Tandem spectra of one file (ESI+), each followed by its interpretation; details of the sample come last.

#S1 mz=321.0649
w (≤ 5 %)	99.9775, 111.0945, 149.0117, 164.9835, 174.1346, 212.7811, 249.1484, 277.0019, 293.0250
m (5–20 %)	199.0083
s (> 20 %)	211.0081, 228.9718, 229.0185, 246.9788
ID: Reads as iron adduct ion (FeC15H18N2ONa+). A better scan would help confirm this. Estimated probability 0.71. It comes off at 116 s.

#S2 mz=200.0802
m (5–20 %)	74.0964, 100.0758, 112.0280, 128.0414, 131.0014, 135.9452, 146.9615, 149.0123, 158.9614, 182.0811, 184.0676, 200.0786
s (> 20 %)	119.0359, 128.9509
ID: No formula scored well. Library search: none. It comes off at 116 s.

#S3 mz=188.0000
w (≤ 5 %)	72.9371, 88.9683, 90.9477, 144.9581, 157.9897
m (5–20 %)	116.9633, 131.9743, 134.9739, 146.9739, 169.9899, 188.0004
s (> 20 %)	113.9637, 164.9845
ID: Likely inorganic or metal-containing ion. Estimated probability 0.80. It comes off at 117 s.

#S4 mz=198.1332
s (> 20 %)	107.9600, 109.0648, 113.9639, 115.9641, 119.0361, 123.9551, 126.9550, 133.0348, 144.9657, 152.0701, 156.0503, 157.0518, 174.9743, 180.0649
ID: The ion is C7H20NO5+. A better scan would help confirm this. Some main peaks are unassigned, so the spectrum may be mixed. It comes off at 118 s.

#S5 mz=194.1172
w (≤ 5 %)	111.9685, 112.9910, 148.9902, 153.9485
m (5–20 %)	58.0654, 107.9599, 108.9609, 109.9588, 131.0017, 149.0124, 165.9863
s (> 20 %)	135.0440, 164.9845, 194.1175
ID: Tentative composition C11H16NO2+. It comes off at 118 s.

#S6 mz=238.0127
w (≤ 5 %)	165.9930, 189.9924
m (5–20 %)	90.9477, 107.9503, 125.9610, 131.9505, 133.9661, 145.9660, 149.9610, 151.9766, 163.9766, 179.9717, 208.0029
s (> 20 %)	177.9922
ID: Likely inorganic or metal-containing ion. Estimated probability 0.80. It comes off at 117 s.

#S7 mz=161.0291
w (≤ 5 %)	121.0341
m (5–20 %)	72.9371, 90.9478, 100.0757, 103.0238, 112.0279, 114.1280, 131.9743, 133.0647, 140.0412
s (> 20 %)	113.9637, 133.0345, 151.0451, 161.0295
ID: Neutral losses: CO to 133.0345. No formula scored well. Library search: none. It comes off at 115 s.

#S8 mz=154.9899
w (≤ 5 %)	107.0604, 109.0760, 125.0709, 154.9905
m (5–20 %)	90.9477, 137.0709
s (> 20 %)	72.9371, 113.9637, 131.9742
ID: Likely inorganic or metal-containing ion. Estimated probability 0.80. It comes off at 116 s.

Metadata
Organism: Equus quagga boehmi
Instrument: Q Exactive
Preparation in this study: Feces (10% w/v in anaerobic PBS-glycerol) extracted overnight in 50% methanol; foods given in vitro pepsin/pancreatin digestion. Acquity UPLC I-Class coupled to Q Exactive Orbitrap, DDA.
Sample: material: feces; extract: 50% methanol; method: LC-MS/MS, Q Exactive, DDA
Data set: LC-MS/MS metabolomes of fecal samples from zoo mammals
Tags: Feces
